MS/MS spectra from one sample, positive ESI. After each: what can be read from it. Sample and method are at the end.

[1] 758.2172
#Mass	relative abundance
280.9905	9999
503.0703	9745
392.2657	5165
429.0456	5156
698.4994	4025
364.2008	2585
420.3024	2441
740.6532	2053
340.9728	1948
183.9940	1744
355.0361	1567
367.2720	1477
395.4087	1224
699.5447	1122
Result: Likely siloxane background ion. This scan alone may not settle the call. Retention 62.4 min.

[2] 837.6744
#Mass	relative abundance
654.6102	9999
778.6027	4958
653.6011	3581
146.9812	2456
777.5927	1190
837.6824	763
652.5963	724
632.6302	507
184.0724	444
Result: Probably SM 42:1;O2, C47H95N2O6P, as [M+Na]+. Retention 62.4 min.
Annotated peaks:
146.9812 = C2H5NaO4P+
778.6027 = C44H86NNaO6P+ (loss of C3H9N)
837.6824 = precursor

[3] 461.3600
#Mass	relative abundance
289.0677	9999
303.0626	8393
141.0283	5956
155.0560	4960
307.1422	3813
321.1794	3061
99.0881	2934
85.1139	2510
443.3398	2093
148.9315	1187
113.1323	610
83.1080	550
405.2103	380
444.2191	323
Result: Composition C29H49O4+; not identified further. This scan alone may not settle the call. Some main peaks are unassigned, so the spectrum may be mixed. Retention 62.4 min.

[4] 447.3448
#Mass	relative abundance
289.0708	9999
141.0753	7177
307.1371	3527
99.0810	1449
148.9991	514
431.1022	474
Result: Best ion formula, uncertain: C28H47O4+. Some main peaks are unassigned, so the spectrum may be mixed. Retention 62.5 min.

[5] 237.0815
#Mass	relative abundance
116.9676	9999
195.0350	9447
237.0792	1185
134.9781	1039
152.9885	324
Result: Reads as calcium adduct ion (CaC8H21O3S+). Retention 62.8 min.

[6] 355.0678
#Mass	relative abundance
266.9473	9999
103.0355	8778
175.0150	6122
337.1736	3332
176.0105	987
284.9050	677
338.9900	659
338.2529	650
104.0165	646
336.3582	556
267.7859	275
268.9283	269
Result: Likely siloxane background ion. This scan alone may not settle the call. Retention 62.9 min.

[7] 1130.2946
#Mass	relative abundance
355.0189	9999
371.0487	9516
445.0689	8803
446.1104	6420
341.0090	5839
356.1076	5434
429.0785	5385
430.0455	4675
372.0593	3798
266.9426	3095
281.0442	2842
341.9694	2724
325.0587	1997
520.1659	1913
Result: Likely siloxane background ion. This scan alone may not settle the call. Retention 63.0 min.

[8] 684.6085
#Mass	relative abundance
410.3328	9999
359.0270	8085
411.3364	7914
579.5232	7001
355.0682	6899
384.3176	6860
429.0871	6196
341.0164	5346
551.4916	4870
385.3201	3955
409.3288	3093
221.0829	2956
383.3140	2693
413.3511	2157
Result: Best ion formula, uncertain: C41H82NO6+. Some main peaks are unassigned, so the spectrum may be mixed. Retention 63.2 min.

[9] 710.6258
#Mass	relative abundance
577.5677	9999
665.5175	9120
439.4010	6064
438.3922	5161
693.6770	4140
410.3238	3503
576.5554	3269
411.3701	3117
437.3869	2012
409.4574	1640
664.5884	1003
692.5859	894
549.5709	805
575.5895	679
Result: Best ion formula, uncertain: C43H84NO6+. This scan alone may not settle the call. Retention 63.2 min.
Annotated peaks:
410.3238 = C24H44NO4+
438.3922 = C27H52NO3+
577.5677 = C42H73+
664.5884 = C41H78NO5+ (loss of C2H6O)

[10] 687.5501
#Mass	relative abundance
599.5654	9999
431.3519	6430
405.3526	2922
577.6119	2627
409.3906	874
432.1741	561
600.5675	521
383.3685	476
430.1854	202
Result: Composition C41H76NaO6+; not identified further. This scan alone may not settle the call. Retention 63.3 min.

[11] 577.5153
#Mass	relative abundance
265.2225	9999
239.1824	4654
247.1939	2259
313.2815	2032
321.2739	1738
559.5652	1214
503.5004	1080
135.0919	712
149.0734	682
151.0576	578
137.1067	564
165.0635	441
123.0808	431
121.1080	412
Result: Composition C37H69O4+; not identified further. This scan alone may not settle the call. Some main peaks are unassigned, so the spectrum may be mixed. Retention 63.3 min.

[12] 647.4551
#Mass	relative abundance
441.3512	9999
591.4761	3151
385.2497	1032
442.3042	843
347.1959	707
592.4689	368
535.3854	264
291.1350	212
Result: Tentatively Irgafos 168, CC(C)(C)c1ccc(OP(Oc2ccc(C(C)(C)C)cc2C(C)(C)C)Oc2ccc(C(C)(C)C)cc2C(C)(C)C)c(C(C)(C)C)c1 (C42H63O3P, [M+H]+). Class: Benzene and substituted derivatives. This scan alone may not settle the call. Retention 63.5 min.
Structure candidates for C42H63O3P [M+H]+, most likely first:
Irgafos 168, CC(C)(C)c1ccc(OP(Oc2ccc(C(C)(C)C)cc2C(C)(C)C)Oc2ccc(C(C)(C)C)cc2C(C)(C)C)c(C(C)(C)C)c1 0.58
tris(3,5-ditert-butylphenyl) phosphite, CC(C)(C)c1cc(OP(Oc2cc(C(C)(C)C)cc(C(C)(C)C)c2)Oc2cc(C(C)(C)C)cc(C(C)(C)C)c2)cc(C(C)(C)C)c1 0.03
not listed 0.39
Annotated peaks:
441.3512 = C33H45+

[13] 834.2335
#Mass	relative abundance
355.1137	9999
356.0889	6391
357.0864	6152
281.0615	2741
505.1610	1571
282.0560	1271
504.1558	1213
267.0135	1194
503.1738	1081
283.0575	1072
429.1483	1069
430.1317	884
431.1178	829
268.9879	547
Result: Likely siloxane background ion. This scan alone may not settle the call. Retention 63.5 min.

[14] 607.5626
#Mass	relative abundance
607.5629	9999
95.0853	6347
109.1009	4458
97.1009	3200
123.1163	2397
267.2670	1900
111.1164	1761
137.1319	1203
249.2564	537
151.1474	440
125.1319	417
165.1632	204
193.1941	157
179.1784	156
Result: Composition C39H75O4+; not identified further. Class: Glycerolipids. Retention 63.6 min.
Annotated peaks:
95.0853 = C7H11+
97.1009 = C7H13+
109.1009 = C8H13+
111.1164 = C8H15+
123.1163 = C9H15+
125.1319 = C9H17+
137.1319 = C10H17+
151.1474 = C11H19+
249.2564 = C18H33+
267.2670 = C18H35O+
607.5629 = precursor

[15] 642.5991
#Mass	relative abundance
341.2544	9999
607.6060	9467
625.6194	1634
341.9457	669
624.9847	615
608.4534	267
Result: Composition C39H80NO5+; not identified further. Some main peaks are unassigned, so the spectrum may be mixed. Retention 63.6 min.

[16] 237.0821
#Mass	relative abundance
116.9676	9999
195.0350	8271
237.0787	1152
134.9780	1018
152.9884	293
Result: Reads as calcium adduct ion (CaC8H21O3S+). Retention 63.9 min.

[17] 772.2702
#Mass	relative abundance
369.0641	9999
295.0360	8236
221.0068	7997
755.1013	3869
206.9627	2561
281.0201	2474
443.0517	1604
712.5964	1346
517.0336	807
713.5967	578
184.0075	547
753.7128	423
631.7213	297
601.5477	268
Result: Likely siloxane background ion. This scan alone may not settle the call. Retention 63.9 min.

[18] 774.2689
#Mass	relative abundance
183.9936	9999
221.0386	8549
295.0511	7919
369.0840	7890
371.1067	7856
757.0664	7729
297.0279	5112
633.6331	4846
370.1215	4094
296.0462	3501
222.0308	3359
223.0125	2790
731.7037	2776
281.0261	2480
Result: Likely siloxane background ion. This scan alone may not settle the call. Retention 64.0 min.

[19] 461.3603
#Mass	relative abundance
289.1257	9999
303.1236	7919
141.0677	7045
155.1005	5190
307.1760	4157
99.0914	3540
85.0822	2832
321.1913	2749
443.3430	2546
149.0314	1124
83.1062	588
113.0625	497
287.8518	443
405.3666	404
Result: Best ion formula, uncertain: C29H49O4+. This scan alone may not settle the call. Some main peaks are unassigned, so the spectrum may be mixed. Retention 64.2 min.

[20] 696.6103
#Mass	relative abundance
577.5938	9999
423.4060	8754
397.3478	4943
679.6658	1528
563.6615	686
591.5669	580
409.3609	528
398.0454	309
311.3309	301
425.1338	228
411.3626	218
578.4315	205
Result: Composition C42H82NO6+; not identified further. This scan alone may not settle the call. Retention 64.2 min.

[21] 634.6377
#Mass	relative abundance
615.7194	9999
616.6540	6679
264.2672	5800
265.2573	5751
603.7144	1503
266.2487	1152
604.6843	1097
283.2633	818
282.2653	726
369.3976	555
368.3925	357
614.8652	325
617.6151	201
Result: Best ion formula, uncertain: C42H82NO2+. What was isolated is the M+2 isotope of that ion. Retention 64.3 min.

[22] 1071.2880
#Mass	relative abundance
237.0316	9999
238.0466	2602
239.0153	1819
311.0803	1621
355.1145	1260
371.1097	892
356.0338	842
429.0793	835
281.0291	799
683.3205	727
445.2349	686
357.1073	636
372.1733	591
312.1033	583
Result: Best ion formula, uncertain: C48H56NaO26+. Retention 64.4 min.
Annotated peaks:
238.0466 = C11H10O6+•
239.0153 = C8H8NaO7+
281.0291 = C12H9O8+
357.1073 = C21H18NaO4+

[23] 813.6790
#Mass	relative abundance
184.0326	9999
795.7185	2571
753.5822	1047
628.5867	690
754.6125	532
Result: Best ion formula, uncertain: C47H94N2O6P+. Another ion of the same compound would help confirm this. Retention 64.8 min.

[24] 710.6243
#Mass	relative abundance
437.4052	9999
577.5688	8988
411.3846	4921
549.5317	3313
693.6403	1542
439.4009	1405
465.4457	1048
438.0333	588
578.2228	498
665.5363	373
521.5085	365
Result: Composition C43H84NO6+; not identified further. This scan alone may not settle the call. Retention 64.8 min.

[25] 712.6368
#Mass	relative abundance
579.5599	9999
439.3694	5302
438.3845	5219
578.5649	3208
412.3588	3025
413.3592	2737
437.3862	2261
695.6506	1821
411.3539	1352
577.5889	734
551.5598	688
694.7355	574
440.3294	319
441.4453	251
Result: Best ion formula, uncertain: C43H86NO6+. This scan alone may not settle the call. Retention 64.9 min.

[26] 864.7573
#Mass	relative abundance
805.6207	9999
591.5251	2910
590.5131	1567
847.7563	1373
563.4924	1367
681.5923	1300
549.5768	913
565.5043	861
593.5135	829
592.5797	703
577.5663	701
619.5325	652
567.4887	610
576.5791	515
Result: Best ion formula, uncertain: C53H102NO7+. Another ion of the same compound would help confirm this. Some main peaks are unassigned, so the spectrum may be mixed. Retention 64.9 min.

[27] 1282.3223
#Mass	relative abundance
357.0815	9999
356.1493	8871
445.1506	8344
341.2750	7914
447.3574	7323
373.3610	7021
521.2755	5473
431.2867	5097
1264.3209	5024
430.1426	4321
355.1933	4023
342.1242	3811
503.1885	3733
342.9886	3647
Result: Best ion formula, uncertain: C63H58Cl2N9O17+. Retention 65.1 min.
Annotated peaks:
341.2750 = C15H33N8O+
1264.3209 = C63H56Cl2N9O16+ (loss of H2O)

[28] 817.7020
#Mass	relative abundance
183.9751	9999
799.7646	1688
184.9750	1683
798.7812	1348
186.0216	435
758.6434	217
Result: Best ion formula, uncertain: C47H96N2O6P+. What was isolated is the M+2 isotope of that ion. Retention 65.3 min.

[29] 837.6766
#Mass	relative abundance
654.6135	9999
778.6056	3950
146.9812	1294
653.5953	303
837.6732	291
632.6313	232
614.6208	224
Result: Probably SM 42:1;O2, C47H95N2O6P, as [M+Na]+. Retention 65.3 min.
Annotated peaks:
146.9812 = C2H5NaO4P+
778.6056 = C44H86NNaO6P+ (loss of C3H9N)
837.6732 = precursor

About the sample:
Species: Mus musculus
MS platform: LTQ Orbitrap Velos Pro
Study design: Lipidomics of mouse lung after infection with wild-type or mutant H7N9 influenza virus, compared with mock inoculation. Lungs were collected at 1, 2, 4 and 7 days after infection with about 5 biological replicates per group.
Sample metadata: material: lung; time: 2 days; method: lipidomics LC-MS/MS positive mode, LTQ Orbitrap Velos Pro
Dataset: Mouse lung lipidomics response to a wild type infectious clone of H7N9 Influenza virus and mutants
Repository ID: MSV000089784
